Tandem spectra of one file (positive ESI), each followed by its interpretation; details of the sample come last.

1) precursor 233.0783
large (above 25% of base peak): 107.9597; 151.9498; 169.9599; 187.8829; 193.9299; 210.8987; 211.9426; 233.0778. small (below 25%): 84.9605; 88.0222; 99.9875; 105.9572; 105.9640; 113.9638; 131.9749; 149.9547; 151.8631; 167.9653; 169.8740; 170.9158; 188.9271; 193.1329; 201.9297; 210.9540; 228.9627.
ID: The ion is C11H14NaO4+. Another ion of the same compound would help confirm this. Much of the strong signal is not assigned to this ion. Eluted at 2.8 min.

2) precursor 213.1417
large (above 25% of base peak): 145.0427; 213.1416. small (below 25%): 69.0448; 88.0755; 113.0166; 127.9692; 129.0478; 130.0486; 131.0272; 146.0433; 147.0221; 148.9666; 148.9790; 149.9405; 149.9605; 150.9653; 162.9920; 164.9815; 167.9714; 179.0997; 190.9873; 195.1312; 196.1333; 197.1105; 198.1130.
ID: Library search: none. No confident formula. Precursor loses H2O to 195.1312. Eluted at 2.9 min.

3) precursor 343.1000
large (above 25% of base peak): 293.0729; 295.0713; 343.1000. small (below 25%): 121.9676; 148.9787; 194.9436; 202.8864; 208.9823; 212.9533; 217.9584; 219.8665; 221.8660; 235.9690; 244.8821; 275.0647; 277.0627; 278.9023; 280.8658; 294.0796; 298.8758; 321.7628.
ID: Ion formula probably C15H19O9+. This scan alone may not settle the call. Much of the strong signal is not assigned to this ion. Eluted at 2.8 min.

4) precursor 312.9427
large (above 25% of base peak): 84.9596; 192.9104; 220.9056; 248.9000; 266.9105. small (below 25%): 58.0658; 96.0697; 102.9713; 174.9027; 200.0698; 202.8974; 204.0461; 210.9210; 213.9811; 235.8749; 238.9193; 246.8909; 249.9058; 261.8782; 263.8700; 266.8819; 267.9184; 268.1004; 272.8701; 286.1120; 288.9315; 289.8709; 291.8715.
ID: Likely inorganic or metal-containing ion. Estimated probability 0.80. Eluted at 2.9 min.

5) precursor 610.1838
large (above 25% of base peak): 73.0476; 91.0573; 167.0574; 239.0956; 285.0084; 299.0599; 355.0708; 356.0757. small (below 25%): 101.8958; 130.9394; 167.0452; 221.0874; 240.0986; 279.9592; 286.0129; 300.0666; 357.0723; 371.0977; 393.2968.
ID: Likely siloxane background ion. Estimated probability 0.95. Eluted at 2.7 min.

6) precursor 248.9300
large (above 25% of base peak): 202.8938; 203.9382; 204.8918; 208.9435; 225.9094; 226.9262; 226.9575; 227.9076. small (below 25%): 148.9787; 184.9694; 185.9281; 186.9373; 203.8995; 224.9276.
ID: Likely inorganic or metal-containing ion. Estimated probability 0.80. Eluted at 2.8 min.

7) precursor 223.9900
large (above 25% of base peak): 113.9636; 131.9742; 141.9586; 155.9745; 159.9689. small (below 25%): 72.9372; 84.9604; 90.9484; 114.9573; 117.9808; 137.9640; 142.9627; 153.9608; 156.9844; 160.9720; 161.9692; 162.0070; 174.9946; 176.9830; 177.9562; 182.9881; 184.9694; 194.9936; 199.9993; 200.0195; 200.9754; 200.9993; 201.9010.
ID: Likely inorganic or metal-containing ion. Estimated probability 0.80. Eluted at 2.8 min.

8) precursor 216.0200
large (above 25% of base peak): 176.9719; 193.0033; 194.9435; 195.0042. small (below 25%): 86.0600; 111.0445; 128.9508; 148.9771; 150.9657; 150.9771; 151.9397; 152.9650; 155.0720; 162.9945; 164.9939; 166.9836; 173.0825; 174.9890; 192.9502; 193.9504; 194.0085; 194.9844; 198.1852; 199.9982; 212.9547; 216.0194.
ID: Likely inorganic or metal-containing ion. Estimated probability 0.80. Eluted at 2.8 min.

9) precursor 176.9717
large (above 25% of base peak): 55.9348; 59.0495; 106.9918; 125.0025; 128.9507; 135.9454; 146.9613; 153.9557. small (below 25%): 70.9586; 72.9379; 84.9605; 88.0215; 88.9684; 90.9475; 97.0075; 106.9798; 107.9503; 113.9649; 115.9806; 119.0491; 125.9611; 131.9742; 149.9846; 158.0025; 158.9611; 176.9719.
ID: Likely inorganic or metal-containing ion. Estimated probability 0.80. Eluted at 2.8 min.

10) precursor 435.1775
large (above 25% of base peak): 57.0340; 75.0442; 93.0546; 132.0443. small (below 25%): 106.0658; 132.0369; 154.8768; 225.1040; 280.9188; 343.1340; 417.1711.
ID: Ion formula probably C21H27N2O8+. Estimated probability 0.63. Eluted at 2.8 min.
Fragment ions: 57.0340: C3H5O+ | 75.0442: C3H7O2+ | 93.0546: C3H9O3+ | 106.0658: C7H8N+ | 132.0443: C8H6NO+
Possible structures for C21H26N2O8 [M+H]+ (probability): O=C(Nc1ccc(Cc2ccc(NC(=O)OCC(O)CO)cc2)cc1)OCC(O)CO (in silico) 0.18 | none of these 0.82

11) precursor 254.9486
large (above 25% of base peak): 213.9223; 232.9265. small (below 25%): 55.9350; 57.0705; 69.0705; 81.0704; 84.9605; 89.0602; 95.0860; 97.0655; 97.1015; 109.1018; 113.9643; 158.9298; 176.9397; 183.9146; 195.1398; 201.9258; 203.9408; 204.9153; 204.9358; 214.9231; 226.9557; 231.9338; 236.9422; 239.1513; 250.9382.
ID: Likely inorganic or metal-containing ion. Estimated probability 0.80. Eluted at 2.8 min.

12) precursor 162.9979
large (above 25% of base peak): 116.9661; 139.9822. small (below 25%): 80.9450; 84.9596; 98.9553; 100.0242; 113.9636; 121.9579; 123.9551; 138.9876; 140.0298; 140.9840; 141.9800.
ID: Likely inorganic or metal-containing ion. Estimated probability 0.80. Eluted at 2.8 min.

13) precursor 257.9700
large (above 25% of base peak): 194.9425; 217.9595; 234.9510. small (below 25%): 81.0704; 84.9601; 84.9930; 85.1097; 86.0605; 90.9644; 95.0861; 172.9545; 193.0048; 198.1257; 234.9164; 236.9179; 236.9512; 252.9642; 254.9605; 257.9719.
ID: Likely inorganic or metal-containing ion. Estimated probability 0.80. Eluted at 2.8 min.

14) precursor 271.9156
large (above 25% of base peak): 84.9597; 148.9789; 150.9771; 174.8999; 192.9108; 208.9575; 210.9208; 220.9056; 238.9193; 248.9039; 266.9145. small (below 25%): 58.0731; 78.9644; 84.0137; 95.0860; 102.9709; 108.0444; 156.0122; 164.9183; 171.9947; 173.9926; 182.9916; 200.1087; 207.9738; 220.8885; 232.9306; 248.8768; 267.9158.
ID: Likely inorganic or metal-containing ion. Estimated probability 0.80. Eluted at 2.9 min.

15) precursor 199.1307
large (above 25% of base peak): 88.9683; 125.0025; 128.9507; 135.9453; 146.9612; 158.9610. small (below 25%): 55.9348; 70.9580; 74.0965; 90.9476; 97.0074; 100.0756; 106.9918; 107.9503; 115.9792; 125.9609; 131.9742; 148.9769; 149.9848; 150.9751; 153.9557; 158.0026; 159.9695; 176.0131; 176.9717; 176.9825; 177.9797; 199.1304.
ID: Ion formula probably C9H20NaO3+. Another ion of the same compound would help confirm this. Much of the strong signal is not assigned to this ion. Eluted at 2.8 min.

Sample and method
Instrument: Q Exactive
Study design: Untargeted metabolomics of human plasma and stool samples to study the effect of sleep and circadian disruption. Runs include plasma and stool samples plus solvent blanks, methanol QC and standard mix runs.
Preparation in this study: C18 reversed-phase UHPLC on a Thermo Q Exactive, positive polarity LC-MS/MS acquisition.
Method: C18 RP-UHPLC, positive mode, Q Exactive
Run type: standard
Title: ONR HumanStudy
